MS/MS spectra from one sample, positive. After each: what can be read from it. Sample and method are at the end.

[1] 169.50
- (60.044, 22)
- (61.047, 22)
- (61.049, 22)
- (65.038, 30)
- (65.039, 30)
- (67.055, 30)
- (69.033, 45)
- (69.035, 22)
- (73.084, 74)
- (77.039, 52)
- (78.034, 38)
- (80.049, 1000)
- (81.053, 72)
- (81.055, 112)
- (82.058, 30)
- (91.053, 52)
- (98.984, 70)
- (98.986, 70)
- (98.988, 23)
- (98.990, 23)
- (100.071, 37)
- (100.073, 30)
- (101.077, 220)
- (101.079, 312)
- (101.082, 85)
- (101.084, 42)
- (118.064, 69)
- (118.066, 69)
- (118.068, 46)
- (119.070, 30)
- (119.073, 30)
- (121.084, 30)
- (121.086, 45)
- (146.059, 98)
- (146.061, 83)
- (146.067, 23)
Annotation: No confident match or formula. RT 1.6 min.

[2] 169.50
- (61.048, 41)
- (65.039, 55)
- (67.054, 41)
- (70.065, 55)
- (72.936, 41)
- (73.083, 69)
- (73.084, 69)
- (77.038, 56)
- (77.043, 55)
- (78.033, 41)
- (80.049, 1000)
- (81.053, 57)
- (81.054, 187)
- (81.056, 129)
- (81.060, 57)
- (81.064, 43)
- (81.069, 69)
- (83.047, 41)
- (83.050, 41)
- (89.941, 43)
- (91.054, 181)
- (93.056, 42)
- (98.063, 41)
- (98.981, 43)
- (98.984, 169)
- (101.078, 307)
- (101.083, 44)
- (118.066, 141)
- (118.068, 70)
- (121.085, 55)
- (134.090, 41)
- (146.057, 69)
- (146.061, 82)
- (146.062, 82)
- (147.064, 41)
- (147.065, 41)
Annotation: Unassigned. RT 1.6 min.

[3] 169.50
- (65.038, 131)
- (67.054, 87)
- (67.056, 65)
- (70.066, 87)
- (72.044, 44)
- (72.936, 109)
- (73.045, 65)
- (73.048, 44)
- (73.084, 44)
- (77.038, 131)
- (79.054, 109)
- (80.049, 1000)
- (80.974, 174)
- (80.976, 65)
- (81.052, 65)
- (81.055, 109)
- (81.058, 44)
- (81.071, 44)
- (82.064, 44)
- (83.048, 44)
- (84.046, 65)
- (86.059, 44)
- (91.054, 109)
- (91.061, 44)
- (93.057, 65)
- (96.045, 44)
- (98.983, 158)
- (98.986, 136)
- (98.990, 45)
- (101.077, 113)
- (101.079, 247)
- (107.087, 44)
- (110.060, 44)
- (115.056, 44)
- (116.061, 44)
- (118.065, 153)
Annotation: Unassigned. RT 1.6 min.

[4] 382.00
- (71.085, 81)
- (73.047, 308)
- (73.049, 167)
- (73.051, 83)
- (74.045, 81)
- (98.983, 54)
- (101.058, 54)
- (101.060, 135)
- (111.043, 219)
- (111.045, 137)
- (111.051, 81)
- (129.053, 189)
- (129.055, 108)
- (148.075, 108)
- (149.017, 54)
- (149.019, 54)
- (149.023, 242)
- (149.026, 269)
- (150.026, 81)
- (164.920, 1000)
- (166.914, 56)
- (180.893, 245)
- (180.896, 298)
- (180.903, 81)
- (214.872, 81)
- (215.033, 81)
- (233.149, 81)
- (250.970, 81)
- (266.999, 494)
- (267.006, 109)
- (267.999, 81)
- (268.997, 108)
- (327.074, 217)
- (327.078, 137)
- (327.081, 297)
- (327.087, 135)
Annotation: Low-mass fragments fit 149.023 C8H5O3+, 148.075 C9H10NO+. RT 1.6 min.

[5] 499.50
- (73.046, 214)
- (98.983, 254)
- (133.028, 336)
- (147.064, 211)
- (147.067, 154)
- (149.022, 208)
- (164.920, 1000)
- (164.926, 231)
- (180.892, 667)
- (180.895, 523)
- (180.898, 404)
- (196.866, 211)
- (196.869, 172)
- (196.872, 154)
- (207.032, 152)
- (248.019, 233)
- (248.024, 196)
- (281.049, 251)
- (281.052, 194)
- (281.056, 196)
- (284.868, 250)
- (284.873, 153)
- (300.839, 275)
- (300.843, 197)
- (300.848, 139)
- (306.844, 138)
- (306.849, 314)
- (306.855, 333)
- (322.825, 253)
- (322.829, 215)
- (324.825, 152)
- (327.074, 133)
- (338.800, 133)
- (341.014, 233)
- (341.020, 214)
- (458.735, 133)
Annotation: Likely inorganic or metal-containing ion. A better scan would help confirm this. (p = 0.78). RT 1.6 min.

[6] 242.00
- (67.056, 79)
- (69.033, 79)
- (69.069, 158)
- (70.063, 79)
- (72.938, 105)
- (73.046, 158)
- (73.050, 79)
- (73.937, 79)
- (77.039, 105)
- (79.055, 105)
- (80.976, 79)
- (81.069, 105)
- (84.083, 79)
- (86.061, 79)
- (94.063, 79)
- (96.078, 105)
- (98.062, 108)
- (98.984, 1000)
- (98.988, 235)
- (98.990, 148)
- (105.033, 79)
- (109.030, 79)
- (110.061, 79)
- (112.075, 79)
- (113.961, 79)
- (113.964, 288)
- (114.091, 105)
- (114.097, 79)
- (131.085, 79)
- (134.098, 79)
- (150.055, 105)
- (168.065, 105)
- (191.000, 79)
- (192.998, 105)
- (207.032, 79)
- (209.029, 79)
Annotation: Unassigned. RT 1.6 min.

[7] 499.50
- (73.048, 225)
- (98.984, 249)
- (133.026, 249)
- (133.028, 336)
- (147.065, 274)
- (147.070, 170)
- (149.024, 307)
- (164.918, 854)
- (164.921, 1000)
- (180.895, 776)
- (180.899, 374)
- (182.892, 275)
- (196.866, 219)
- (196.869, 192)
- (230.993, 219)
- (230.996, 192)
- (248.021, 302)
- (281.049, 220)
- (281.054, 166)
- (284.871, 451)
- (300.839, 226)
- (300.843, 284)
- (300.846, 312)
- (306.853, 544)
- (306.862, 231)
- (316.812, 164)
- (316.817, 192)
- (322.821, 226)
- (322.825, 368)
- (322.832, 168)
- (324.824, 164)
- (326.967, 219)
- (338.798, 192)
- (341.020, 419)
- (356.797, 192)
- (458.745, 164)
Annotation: Likely inorganic or metal-containing ion. (p = 0.80). RT 1.6 min.

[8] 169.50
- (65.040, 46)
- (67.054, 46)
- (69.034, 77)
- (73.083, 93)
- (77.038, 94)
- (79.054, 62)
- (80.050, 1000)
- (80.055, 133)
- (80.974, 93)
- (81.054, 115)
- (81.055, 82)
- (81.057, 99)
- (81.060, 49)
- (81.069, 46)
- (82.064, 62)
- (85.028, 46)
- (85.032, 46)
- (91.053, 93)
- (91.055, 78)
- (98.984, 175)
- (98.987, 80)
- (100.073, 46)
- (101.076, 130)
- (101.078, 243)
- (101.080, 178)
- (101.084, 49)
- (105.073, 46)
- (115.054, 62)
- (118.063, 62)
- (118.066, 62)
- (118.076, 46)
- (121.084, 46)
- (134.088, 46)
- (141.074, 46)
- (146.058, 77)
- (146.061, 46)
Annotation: Unassigned. RT 1.6 min.

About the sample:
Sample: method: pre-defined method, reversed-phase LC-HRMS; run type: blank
Tags: Network
